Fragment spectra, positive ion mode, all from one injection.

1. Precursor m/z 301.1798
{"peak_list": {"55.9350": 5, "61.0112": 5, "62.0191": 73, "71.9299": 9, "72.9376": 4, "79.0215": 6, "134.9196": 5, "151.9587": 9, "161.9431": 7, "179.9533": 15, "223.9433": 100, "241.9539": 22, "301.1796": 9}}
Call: The ion is C19H25O3+. This scan alone may not settle the call. Some main peaks are unassigned, so the spectrum may be mixed.

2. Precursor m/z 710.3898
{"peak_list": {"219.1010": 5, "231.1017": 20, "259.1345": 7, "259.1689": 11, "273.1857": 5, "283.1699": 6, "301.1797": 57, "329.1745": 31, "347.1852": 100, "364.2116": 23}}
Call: Tentative formulas, best first: C40H56NO10+ (score 0.58, explains 91%). Top candidate: [M+H]+ of C40H55NO10. If C40H56NO10+: fragments: 364.2116 C20H30NO5+, 347.1852 C20H27O5+, 329.1745 C20H25O4+, 301.1797 C19H25O3+, 283.1699 C19H23O2+, 273.1857 C18H25O2+, 259.1689 C17H23O2+, 231.1017 C14H15O3+, 219.1010 C13H15O3+.

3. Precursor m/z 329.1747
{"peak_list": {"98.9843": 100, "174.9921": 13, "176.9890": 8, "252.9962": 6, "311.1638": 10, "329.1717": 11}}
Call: The ion is C20H25O4+. This scan alone may not settle the call. Some main peaks are unassigned, so the spectrum may be mixed.

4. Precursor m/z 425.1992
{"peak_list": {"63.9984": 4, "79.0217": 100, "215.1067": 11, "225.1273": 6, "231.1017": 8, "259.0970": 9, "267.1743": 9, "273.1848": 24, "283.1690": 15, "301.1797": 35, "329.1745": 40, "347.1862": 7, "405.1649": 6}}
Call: Tentative formulas, best first: C22H33O6S+ (score 0.76, explains 88%). Top candidate: [M+H]+ of C22H32O6S. If C22H33O6S+: peaks explained: 347.1862 C20H27O5+, 329.1745 C20H25O4+, 301.1797 C19H25O3+, 283.1690 C19H23O2+, 273.1848 C18H25O2+, 267.1743 C19H23O+, 259.0970 C15H15O4+, 231.1017 C14H15O3+, 225.1273 C16H17O+, 215.1067 C14H15O2+, 79.0217 C2H7OS+.

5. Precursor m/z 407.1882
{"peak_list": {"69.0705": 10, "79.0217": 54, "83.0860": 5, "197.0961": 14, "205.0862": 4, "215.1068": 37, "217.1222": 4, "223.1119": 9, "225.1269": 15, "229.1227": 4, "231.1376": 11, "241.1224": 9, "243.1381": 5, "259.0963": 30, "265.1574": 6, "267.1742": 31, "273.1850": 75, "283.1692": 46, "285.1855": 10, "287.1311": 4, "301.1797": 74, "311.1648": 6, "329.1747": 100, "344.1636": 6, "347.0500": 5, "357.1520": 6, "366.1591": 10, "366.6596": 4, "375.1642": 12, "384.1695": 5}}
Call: Tentative formulas, best first: C22H31O5S+ (score 0.77, explains 85%). If C22H31O5S+: fragments: 357.1520 C21H25O3S+, 329.1747 C20H25O4+, 311.1648 C20H23O3+, 301.1797 C19H25O3+, 287.1311 C14H23O4S+, 285.1855 C19H25O2+, 283.1692 C19H23O2+, 273.1850 C18H25O2+, 267.1742 C19H23O+, 259.0963 C15H15O4+, 243.1381 C16H19O2+, 241.1224 C16H17O2+, 231.1376 C15H19O2+, 229.1227 C15H17O2+, 225.1269 C16H17O+, 223.1119 C16H15O+, 217.1222 C14H17O2+, 215.1068 C14H15O2+, 205.0862 C12H13O3+, 197.0961 C14H13O+, 83.0860 C6H11+, 79.0217 C2H7OS+, 69.0705 C5H9+.

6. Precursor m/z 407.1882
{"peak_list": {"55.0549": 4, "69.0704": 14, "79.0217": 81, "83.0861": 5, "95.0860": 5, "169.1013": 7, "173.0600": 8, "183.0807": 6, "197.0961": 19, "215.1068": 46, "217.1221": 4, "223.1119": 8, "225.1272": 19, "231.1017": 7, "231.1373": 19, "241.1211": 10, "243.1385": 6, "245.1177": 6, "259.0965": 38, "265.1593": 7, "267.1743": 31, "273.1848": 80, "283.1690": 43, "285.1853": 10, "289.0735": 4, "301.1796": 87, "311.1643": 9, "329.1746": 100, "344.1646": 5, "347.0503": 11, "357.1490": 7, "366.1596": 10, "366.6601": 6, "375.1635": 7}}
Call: Tentative formulas, best first: C22H31O5S+ (score 0.75, explains 87%). If C22H31O5S+: assigned ions: 375.1635 C21H27O4S+, 329.1746 C20H25O4+, 311.1643 C20H23O3+, 301.1796 C19H25O3+, 285.1853 C19H25O2+, 283.1690 C19H23O2+, 273.1848 C18H25O2+, 267.1743 C19H23O+, 265.1593 C19H21O+, 259.0965 C15H15O4+, 245.1177 C15H17O3+, 243.1385 C16H19O2+, 231.1373 C15H19O2+, 231.1017 C14H15O3+, 225.1272 C16H17O+, 223.1119 C16H15O+, 217.1221 C14H17O2+, 215.1068 C14H15O2+, 197.0961 C14H13O+, 183.0807 C13H11O+, 173.0600 C11H9O2+, 169.1013 C13H13+, 95.0860 C7H11+, 83.0861 C6H11+, 79.0217 C2H7OS+, 69.0704 C5H9+, 55.0549 C4H7+.

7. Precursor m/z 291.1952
{"peak_list": {"57.0341": [26, "C3H5O+"], "67.0548": [24, "C5H7+"], "79.0215": 17, "79.0546": [17, "C6H7+"], "81.0703": [17, "C6H9+"], "91.0545": [17, "C7H7+"], "92.0299": 16, "93.0701": [21, "C7H9+ (loss of C11H18O3)"], "101.0032": 16, "105.0698": [19, "C8H9+ (loss of C10H18O3)"], "107.0856": [26, "C8H11+ (loss of C10H16O3)"], "109.0648": [28, "C7H9O+ (loss of C11H18O2)"], "119.0856": [23, "C9H11+ (loss of C9H16O3)"], "131.0855": [32, "C10H11+ (loss of C8H16O3)"], "135.0806": [47, "C9H11O+ (loss of C9H16O2)"], "145.1013": [27, "C11H13+ (loss of C7H14O3)"], "147.0807": [21, "C10H11O+ (loss of C8H16O2)"], "217.1582": [25, "C15H21O+ (loss of C3H6O2)"], "273.1839": 63, "291.1951": [100, "C18H27O3+ (precursor)"]}}
Call: The ion is C18H27O3+. Confidence 1.00.

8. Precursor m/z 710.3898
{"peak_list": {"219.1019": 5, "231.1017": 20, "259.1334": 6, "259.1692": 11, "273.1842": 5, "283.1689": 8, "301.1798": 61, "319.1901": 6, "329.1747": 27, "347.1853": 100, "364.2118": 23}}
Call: Tentative formulas, best first: C40H56NO10+ (score 0.59, explains 97%). Top candidate: [M+H]+ of C40H55NO10. If C40H56NO10+: peaks explained: 364.2118 C20H30NO5+, 347.1853 C20H27O5+, 329.1747 C20H25O4+, 319.1901 C19H27O4+, 301.1798 C19H25O3+, 283.1689 C19H23O2+, 273.1842 C18H25O2+, 259.1692 C17H23O2+, 259.1334 C16H19O3+, 231.1017 C14H15O3+, 219.1019 C13H15O3+.

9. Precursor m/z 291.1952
{"peak_list": {"79.0218": 61, "92.0261": [62, "C6H4O+•"], "273.1843": [61, "C18H25O2+ (loss of H2O)"], "291.1951": [100, "C18H27O3+ (precursor)"]}}
Call: C18H27O3+; most likely C18H26O3 as [M+H]+. No structure assigned. Confidence 0.72.
Possible structures for C18H26O3 [M+H]+ (probability): 6-[(4-methoxyphenyl)methoxy]-5-methylnona-1,8-dien-4-ol, C=CCC(O)C(C)C(CC=C)OCc1ccc(OC)cc1 (0.10); oxabolone, CC12CCC3C4CCC(=O)C(O)=C4CCC3C1CCC2O (0.04); none of these (0.86)

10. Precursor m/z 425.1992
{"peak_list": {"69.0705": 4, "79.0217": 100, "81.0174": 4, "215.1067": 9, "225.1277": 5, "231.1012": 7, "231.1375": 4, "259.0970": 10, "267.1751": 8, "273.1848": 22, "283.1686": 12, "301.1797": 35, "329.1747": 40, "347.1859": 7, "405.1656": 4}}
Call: Tentative formulas, best first: C22H33O6S+ (score 0.76, explains 87%). Top candidate: [M+H]+ of C22H32O6S. If C22H33O6S+: assigned ions: 347.1859 C20H27O5+, 329.1747 C20H25O4+, 301.1797 C19H25O3+, 283.1686 C19H23O2+, 273.1848 C18H25O2+, 267.1751 C19H23O+, 259.0970 C15H15O4+, 231.1375 C15H19O2+, 231.1012 C14H15O3+, 225.1277 C16H17O+, 215.1067 C14H15O2+, 81.0174 CH5O4+, 79.0217 C2H7OS+, 69.0705 C5H9+.

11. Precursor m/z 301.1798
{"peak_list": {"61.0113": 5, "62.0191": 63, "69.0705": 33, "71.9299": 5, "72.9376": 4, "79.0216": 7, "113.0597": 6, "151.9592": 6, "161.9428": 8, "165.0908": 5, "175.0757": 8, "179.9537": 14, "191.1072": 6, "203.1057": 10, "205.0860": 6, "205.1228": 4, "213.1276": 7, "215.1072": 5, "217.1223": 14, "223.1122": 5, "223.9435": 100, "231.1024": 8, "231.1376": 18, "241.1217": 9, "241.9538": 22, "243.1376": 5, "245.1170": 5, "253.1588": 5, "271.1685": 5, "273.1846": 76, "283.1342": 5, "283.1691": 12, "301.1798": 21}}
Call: The ion is C19H25O3+. This scan alone may not settle the call. Some main peaks are unassigned, so the spectrum may be mixed.

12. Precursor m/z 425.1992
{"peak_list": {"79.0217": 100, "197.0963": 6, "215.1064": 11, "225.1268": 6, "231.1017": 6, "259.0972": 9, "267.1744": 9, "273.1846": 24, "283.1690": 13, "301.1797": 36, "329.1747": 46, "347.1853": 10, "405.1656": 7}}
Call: Tentative formulas, best first: C22H33O6S+ (score 0.77, explains 85%). Top candidate: [M+H]+ of C22H32O6S. If C22H33O6S+: peaks explained: 347.1853 C20H27O5+, 329.1747 C20H25O4+, 301.1797 C19H25O3+, 283.1690 C19H23O2+, 273.1846 C18H25O2+, 267.1744 C19H23O+, 259.0972 C15H15O4+, 231.1017 C14H15O3+, 225.1268 C16H17O+, 215.1064 C14H15O2+, 197.0963 C14H13O+, 79.0217 C2H7OS+.

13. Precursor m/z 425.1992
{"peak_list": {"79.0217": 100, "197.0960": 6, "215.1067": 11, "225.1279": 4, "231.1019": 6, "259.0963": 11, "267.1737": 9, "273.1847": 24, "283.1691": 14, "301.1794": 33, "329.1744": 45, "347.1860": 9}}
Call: Tentative formulas, best first: C22H33O6S+ (score 0.78, explains 89%). Top candidate: [M+H]+ of C22H32O6S. If C22H33O6S+: fragment formulas: 347.1860 C20H27O5+, 329.1744 C20H25O4+, 301.1794 C19H25O3+, 283.1691 C19H23O2+, 273.1847 C18H25O2+, 267.1737 C19H23O+, 259.0963 C15H15O4+, 231.1019 C14H15O3+, 225.1279 C16H17O+, 215.1067 C14H15O2+, 197.0960 C14H13O+, 79.0217 C2H7OS+.

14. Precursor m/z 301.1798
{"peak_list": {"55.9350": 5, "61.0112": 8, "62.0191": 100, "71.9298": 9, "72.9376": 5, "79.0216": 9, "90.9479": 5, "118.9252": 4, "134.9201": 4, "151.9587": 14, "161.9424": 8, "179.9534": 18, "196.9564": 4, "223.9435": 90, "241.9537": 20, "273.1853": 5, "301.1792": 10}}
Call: The ion is C19H25O3+. This scan alone may not settle the call. Some main peaks are unassigned, so the spectrum may be mixed.

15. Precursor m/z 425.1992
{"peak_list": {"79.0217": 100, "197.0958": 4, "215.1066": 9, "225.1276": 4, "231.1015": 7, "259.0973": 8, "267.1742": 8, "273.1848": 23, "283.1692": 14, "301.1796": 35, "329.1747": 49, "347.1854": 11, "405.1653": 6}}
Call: Tentative formulas, best first: C22H33O6S+ (score 0.77, explains 91%). Top candidate: [M+H]+ of C22H32O6S. If C22H33O6S+: fragments: 347.1854 C20H27O5+, 329.1747 C20H25O4+, 301.1796 C19H25O3+, 283.1692 C19H23O2+, 273.1848 C18H25O2+, 267.1742 C19H23O+, 259.0973 C15H15O4+, 231.1015 C14H15O3+, 225.1276 C16H17O+, 215.1066 C14H15O2+, 197.0958 C14H13O+, 79.0217 C2H7OS+.

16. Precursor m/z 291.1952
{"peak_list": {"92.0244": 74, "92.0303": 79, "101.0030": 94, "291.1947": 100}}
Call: The ion is C18H27O3+. This scan alone may not settle the call.
